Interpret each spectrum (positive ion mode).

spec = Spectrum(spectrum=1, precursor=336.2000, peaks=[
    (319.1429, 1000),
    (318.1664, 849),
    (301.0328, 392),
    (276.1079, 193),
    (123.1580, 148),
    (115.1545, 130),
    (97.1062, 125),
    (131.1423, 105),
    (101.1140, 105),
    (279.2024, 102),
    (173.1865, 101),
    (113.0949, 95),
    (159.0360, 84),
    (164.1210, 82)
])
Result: No annotation. It comes off at 1.0 min.

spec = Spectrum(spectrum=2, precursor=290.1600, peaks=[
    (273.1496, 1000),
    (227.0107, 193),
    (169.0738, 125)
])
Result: The ion is C13H24NO6+. This scan alone may not settle the call. Much of the strong signal is not assigned to this ion. It comes off at 1.2 min.

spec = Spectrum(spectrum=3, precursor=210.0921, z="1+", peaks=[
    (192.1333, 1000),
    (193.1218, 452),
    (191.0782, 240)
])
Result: Best ion formula, uncertain: C14H12NO+. Much of the strong signal is not assigned to this ion. It comes off at 2.4 min.

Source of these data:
MS platform: LTQ Velos ETD
Run type: pooled QC
Method: lipidomics LC-MS/MS positive mode
Data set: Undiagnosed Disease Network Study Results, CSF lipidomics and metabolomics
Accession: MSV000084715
